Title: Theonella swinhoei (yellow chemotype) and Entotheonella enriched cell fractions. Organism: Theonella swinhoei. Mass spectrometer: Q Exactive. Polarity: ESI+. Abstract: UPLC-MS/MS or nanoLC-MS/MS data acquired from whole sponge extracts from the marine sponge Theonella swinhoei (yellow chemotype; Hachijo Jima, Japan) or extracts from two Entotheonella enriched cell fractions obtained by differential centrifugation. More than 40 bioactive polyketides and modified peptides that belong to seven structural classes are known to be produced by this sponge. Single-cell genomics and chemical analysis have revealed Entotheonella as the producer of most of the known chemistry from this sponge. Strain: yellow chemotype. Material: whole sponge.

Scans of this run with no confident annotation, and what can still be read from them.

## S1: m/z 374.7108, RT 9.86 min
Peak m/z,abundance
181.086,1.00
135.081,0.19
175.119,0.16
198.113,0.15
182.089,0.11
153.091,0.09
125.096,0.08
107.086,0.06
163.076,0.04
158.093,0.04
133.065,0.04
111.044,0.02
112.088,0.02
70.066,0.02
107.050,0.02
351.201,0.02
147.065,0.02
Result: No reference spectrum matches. No formula scored well. Small ions: 135.081 C9H11O+, 125.096 C8H13O+, 107.086 C8H11+.

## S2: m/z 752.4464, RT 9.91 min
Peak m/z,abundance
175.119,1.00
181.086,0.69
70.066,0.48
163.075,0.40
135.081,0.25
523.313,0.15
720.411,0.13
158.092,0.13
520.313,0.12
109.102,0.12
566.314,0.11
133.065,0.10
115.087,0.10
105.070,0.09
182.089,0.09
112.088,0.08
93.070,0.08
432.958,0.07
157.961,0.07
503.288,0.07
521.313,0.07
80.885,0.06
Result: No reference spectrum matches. No formula scored well. Small ions: 135.081 C9H11O+, 115.087 C5H11N2O+, 109.102 C8H13+, 105.070 C8H9+, 93.070 C7H9+, 70.066 C4H8N+.

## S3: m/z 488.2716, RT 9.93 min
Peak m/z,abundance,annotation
73.029,1.00,C3H5O2+
89.060,0.27,C4H9O2+
133.086,0.11,C6H13O3+
74.032,0.03,
117.055,0.02,
Result: Best ion formula, uncertain: C20H42NO12+. Estimated probability 0.59.
Ranked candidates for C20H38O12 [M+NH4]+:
  O=COCCOCCOCCOCCOCCOCCOCCOCCOCCOC=O (in silico) (12%)
  O=C(O)CCOCCOCCOCCOCCOCCOCCOCCOCCC(=O)O (7%)
  something else (81%)

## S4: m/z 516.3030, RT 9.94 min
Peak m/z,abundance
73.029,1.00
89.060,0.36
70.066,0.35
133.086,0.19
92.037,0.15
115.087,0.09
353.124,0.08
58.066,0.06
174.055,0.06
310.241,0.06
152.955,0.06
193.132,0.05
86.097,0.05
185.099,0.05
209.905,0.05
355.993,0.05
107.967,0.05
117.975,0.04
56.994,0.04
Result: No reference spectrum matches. No formula scored well. Small ions: 115.087 C5H11N2O+, 89.060 C4H9O2+, 86.097 C5H12N+, 73.029 C3H5O2+, 70.066 C4H8N+.

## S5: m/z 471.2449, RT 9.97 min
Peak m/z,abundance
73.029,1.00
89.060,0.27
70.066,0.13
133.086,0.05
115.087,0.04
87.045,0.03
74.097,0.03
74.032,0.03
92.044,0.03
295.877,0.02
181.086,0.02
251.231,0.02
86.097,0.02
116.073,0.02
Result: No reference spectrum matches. No formula scored well. Small ions: 89.060 C4H9O2+, 73.029 C3H5O2+, 70.066 C4H8N+.

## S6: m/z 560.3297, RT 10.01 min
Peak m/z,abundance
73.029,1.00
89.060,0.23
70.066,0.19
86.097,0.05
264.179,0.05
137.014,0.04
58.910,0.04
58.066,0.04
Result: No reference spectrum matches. No formula scored well. Small ions: 89.060 C4H9O2+, 73.029 C3H5O2+, 70.066 C4H8N+.

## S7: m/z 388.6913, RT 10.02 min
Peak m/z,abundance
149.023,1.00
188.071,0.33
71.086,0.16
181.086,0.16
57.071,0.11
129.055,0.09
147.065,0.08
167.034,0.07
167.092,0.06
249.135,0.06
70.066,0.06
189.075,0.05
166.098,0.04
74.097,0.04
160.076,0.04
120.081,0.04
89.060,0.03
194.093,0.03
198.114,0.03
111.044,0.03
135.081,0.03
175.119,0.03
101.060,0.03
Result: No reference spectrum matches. No formula scored well. Small ions: 129.055 C6H9O3+, 71.086 C5H11+, 70.066 C4H8N+.

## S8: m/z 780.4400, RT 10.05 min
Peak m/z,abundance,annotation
718.402,1.00,C36H56N5O10+ (C2H6O2 lost)
748.413,0.74,C37H58N5O11+ (CH4O lost)
503.287,0.63,
521.299,0.45,
520.313,0.41,
485.276,0.41,
749.416,0.37,
594.313,0.35,
750.425,0.34,
700.391,0.26,C33H56N4O12+•
719.405,0.20,
720.416,0.17,
181.086,0.15,C10H13O3+
596.327,0.15,C25H48N4O12+•
564.305,0.14,
175.119,0.14,C6H15N4O2+
595.318,0.14,
504.289,0.11,
505.299,0.09,C20H45N2O12+
486.275,0.09,
551.310,0.09,
522.311,0.09,
682.380,0.07,C35H56NO12+ (C3H6N4 lost)
158.093,0.07,C6H12N3O2+
163.075,0.07,C10H11O2+
421.283,0.07,
467.265,0.07,C25H39O8+
702.410,0.07,C36H56N5O9+ (C2H6O3 lost)
Result: C38H62N5O12+; most likely C38H61N5O12 as [M+H]+. No structure assigned. This scan alone may not settle the call. Estimated probability 0.73.

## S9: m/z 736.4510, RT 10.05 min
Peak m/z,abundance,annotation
175.119,1.00,C6H15N4O2+
181.086,0.64,C10H13O3+
70.066,0.51,C4H8N+
704.428,0.43,C36H58N5O9+ (CH4O lost)
163.075,0.30,C10H11O2+
705.425,0.25,
550.323,0.22,
524.343,0.19,
158.092,0.16,C6H12N3O2+
95.086,0.10,C7H11+
292.191,0.09,
338.196,0.09,
266.137,0.08,
571.468,0.07,
107.086,0.07,C8H11+
530.315,0.07,
116.071,0.07,C5H10NO2+
137.097,0.07,C9H13O+
73.029,0.07,C3H5O2+
109.102,0.06,C8H13+
60.056,0.05,
135.080,0.05,C9H11O+
350.237,0.05,
165.092,0.05,C10H13O2+
91.055,0.05,C7H7+
119.086,0.05,C9H11+
517.294,0.05,C28H41N2O7+
182.090,0.05,
Result: Best ion formula, uncertain: C37H62N5O10+. Estimated probability 0.58.
Ranked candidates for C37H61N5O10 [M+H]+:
  C=C1CC(OC)(C(O)C(=O)NCC2CC(O)C(C)(C)C(CC(O)CCCC=CC=CC=CC(=O)NC(CCCNC(=N)N)C(=O)O)O2)OC(C)C1C (31%)
  something else (69%)

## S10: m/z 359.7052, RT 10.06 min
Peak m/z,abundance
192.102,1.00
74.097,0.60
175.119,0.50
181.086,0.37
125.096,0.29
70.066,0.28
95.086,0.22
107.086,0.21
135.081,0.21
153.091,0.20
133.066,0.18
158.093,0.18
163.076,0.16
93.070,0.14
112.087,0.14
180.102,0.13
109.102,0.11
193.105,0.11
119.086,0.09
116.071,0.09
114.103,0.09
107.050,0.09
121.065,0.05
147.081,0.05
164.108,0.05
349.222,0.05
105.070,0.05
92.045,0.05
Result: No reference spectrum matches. No formula scored well. Small ions: 158.093 C6H12N3O2+, 125.096 C8H13O+, 121.065 C8H9O+, 119.086 C9H11+, 116.071 C5H10NO2+, 114.103 C5H12N3+, 112.087 C5H10N3+, 109.102 C8H13+, 107.086 C8H11+, 107.050 C7H7O+, 95.086 C7H11+, 93.070 C7H9+, 74.097 C4H12N+, 70.066 C4H8N+.

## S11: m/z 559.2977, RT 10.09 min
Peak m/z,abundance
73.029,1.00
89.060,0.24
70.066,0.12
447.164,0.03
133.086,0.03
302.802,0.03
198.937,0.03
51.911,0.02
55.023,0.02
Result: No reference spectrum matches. Candidate ion formulas, none certain: C37H39N2O3+, score 0.08. Small ions: 89.060 C4H9O2+, 73.029 C3H5O2+, 70.066 C4H8N+.

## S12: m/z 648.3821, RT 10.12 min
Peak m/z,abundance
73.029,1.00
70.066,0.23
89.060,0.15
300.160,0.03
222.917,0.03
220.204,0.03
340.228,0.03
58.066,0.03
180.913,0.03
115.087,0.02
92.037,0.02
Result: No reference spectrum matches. No formula scored well. Small ions: 89.060 C4H9O2+, 73.029 C3H5O2+, 70.066 C4H8N+.

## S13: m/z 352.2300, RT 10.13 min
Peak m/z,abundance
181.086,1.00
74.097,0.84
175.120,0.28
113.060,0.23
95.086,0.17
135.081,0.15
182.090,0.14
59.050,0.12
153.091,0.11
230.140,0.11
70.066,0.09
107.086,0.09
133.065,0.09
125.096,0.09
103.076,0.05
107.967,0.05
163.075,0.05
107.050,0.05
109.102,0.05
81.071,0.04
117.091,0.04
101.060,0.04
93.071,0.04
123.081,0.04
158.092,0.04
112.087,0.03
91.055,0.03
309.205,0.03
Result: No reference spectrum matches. No formula scored well. Small ions: 135.081 C9H11O+, 125.096 C8H13O+, 113.060 C6H9O2+, 107.086 C8H11+, 107.050 C7H7O+, 103.076 C5H11O2+, 95.086 C7H11+, 74.097 C4H12N+.

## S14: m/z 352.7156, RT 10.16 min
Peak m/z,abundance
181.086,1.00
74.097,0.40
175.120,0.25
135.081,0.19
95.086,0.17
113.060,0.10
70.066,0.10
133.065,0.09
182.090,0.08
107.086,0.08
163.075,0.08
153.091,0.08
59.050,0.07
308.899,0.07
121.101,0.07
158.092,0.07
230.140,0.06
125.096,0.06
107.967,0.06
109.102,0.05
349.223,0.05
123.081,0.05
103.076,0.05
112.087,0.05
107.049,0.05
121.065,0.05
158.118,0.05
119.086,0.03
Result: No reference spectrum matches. No formula scored well. Small ions: 125.096 C8H13O+, 123.081 C8H11O+, 121.101 C9H13+, 113.060 C6H9O2+, 109.102 C8H13+, 107.086 C8H11+, 95.086 C7H11+, 74.097 C4H12N+, 70.066 C4H8N+, 59.050 C3H7O+.

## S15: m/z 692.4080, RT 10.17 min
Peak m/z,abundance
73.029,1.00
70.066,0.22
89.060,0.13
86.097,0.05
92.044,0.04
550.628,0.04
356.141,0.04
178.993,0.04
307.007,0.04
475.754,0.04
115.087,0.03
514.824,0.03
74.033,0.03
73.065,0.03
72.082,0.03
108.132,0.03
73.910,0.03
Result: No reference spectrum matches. No formula scored well. Small ions: 89.060 C4H9O2+, 86.097 C5H12N+, 73.029 C3H5O2+, 70.066 C4H8N+.

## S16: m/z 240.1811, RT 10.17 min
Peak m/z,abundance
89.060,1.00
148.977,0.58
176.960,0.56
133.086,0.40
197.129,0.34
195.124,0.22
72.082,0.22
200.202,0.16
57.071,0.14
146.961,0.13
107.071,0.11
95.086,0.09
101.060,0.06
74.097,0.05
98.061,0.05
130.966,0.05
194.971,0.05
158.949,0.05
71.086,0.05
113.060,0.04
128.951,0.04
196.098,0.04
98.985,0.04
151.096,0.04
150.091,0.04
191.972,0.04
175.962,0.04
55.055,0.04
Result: Best ion formula, uncertain: C10H26NO5+. Much of the strong signal is not assigned to this ion.

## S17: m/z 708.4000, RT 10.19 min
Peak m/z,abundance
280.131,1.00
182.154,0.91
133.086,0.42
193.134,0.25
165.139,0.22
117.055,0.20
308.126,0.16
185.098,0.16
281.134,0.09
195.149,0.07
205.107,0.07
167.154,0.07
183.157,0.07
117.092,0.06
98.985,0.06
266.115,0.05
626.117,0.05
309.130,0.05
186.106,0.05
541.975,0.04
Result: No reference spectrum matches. No formula scored well. Small ions: 167.154 C10H19N2+, 165.139 C10H17N2+, 133.086 C6H13O3+, 117.092 C6H13O2+, 117.055 C5H9O3+.

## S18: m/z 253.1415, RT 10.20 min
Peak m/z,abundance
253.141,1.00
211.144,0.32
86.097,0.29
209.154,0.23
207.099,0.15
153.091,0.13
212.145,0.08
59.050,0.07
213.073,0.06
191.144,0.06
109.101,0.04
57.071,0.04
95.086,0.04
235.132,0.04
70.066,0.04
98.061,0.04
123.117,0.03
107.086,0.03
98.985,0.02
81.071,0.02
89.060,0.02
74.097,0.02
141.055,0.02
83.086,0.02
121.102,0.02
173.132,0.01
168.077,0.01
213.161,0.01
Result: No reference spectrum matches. No formula scored well. Precursor loses H2O to 235.132, C2H6O to 207.099. Small ions: 123.117 C9H15+, 109.101 C8H13+, 95.086 C7H11+, 89.060 C4H9O2+, 86.097 C5H12N+, 83.086 C6H11+, 81.071 C6H9+, 74.097 C4H12N+, 70.066 C4H8N+, 57.071 C4H9+.

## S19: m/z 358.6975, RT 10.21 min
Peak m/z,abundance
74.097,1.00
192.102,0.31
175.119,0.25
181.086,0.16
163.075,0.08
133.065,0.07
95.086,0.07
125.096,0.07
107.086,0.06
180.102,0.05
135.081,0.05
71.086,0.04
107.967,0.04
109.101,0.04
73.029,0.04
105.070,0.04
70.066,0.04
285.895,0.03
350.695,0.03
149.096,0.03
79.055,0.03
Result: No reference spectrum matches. No formula scored well. Small ions: 125.096 C8H13O+, 107.086 C8H11+, 95.086 C7H11+, 74.097 C4H12N+.
